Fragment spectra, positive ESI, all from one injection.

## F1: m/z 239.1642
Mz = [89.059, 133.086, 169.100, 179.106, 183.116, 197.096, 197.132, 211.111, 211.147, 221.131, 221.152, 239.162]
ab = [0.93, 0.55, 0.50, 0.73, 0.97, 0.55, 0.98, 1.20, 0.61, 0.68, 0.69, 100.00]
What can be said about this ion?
Ion C14H23O3+, likely [M+H]+ of C14H22O3; structure open. tR 546 s.

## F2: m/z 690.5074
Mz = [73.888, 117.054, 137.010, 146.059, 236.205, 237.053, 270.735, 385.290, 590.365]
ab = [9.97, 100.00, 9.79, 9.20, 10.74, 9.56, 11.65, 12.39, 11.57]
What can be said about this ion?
Best ion formula, uncertain: C37H73NO8P+. Likely class: Glycerophospholipids. Confidence 0.83. tR 611 s.
Assigned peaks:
  117.054 = C5H9O3+
Candidates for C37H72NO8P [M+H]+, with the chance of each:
  CCCCCCCCC=CCCCCCCCCOCC(COP(=O)(O)OCCNC(=O)CCCCCCCCCCC)OC(C)=O, p=0.14
  CCCCCCC=CCCCCCCCCCCOCC(COP(=O)(O)OCCNC(=O)CCCCCCCCCCC)OC(C)=O, p=0.06
  CCCCC=CCCCCCCCCCCCCOCC(COP(=O)(O)OCCNC(=O)CCCCCCCCCCC)OC(C)=O, p=0.06
  CCCCCCCCC=CCCCCCCCCCCOCC(COP(=O)(O)OCCNC(=O)CCCCCCCCC)OC(C)=O, p=0.03
  CCCCCCCCC=CCCCCCCCCCCCCOCC(COP(=O)(O)OCCNC(=O)CCCCCCC)OC(C)=O, p=0.03
  none of these, p=0.68

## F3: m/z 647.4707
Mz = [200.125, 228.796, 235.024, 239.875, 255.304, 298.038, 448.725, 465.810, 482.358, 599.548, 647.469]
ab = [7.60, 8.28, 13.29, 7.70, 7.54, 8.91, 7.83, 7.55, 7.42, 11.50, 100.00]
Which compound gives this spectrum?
Ion formula C33H68NaO10+; adduct and structure open. Another ion of the same compound would help confirm this. tR 640 s.

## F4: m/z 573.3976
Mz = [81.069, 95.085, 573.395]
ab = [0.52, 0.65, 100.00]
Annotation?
Ion C29H58NaO9+, likely [M+Na]+ of C29H58O9; structure open. Another ion of the same compound would help confirm this. Confidence 0.92. tR 651 s.
Assigned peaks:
  81.069 = C6H9+
  95.085 = C7H11+
  573.395 = precursor

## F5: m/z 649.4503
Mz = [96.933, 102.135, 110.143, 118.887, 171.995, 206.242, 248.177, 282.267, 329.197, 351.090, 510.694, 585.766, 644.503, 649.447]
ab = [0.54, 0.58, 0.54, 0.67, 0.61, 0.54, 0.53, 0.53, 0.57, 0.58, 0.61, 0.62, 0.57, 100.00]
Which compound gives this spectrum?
Best ion formula, uncertain: C32H66NaO11+. Another ion of the same compound would help confirm this. tR 652 s.

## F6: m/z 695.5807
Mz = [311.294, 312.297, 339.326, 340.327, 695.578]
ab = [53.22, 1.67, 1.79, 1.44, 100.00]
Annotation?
Tentative formulas, best first: C42H79O7+, score 0.20. tR 733 s.

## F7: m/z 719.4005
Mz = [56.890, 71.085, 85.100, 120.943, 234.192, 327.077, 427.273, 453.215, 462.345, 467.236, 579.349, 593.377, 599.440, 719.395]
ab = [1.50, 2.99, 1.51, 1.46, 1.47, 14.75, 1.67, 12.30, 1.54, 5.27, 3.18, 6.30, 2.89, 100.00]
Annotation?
Small ions: 85.100 C6H13+, 71.085 C5H11+. tR 743 s.

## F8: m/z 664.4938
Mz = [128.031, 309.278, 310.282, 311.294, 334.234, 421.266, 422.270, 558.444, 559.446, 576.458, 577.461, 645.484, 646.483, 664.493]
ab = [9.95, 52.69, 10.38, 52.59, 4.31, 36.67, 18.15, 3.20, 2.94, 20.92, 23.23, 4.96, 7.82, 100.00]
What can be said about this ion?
Tentatively Topostin D (D640), CCCCCCCCCCCCCC(CC(=O)NCC(=O)NC(CO)C(=O)O)OC(=O)CCCCCCCCCCCC(C)C or a related isomer (C36H68N2O7, [M+Na]+). Likely class: Carboxylic acids and derivatives. What was isolated is the M+1 isotope of that ion. Confidence 0.51. tR 747 s.

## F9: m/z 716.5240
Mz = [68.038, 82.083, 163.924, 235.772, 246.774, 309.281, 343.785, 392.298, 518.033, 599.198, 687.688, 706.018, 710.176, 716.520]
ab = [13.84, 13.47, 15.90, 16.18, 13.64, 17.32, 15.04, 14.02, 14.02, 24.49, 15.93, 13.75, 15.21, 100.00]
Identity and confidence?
Ion formula C39H75NO8P+; adduct and structure open. A better scan would help confirm this. tR 748 s.

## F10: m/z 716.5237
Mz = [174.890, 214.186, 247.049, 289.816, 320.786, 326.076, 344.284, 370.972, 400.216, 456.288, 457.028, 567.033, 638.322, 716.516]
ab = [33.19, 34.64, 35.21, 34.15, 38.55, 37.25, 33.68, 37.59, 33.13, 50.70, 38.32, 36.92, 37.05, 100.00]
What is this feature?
Ion formula C39H75NO8P+; adduct and structure open. A better scan would help confirm this. tR 823 s.

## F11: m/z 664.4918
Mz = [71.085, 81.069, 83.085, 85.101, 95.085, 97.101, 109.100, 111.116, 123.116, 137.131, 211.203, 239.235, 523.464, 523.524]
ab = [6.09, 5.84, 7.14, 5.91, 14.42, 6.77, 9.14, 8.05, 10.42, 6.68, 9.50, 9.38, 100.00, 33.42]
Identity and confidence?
Ion formula C35H71NO8P+; adduct and structure open. tR 838 s.

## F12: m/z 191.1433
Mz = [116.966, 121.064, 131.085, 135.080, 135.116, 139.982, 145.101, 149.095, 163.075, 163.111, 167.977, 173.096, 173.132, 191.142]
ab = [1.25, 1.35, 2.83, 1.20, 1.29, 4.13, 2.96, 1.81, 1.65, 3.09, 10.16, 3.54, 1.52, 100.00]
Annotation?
Ion formula C13H19O+; adduct and structure open. tR 854 s.

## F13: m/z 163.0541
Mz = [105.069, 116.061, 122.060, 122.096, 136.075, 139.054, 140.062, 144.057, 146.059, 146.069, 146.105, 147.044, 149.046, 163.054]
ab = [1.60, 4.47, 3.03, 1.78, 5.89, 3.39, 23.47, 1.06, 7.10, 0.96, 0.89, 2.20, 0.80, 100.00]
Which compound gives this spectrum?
Likely calcium adduct ion: CaC7H11N2+. Confidence 0.51. tR 901 s.

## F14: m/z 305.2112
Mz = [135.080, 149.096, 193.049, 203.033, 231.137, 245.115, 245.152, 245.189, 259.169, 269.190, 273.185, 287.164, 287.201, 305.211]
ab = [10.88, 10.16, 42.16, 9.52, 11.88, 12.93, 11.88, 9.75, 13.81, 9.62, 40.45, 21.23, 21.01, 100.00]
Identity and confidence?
Ion formula C19H29O3+; adduct and structure open. Confidence 0.98. tR 959 s.
Assigned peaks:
  135.080 = C9H11O+
  149.096 = C10H13O+
  231.137 = C15H19O2+ loss of C4H10O
  245.152 = C16H21O2+ loss of C3H8O
  245.189 = C17H25O+ loss of C2H4O2
  259.169 = C17H23O2+ loss of C2H6O
  269.190 = C19H25O+ loss of 2 H2O
  287.201 = C19H27O2+ loss of H2O
  305.211 = precursor

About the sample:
Source given for the study: environmental samples
Mass spectrometer: LTQ Orbitrap Elite
This injection: setting: river water (Tijuana River); method: LC-MS/MS positive mode, LTQ Orbitrap Elite; extract: PPL solid-phase extraction; site: Tijuana River; latitude and longitude as deposited: 32.55 N, 117.08 W; material: seawater or river water
Data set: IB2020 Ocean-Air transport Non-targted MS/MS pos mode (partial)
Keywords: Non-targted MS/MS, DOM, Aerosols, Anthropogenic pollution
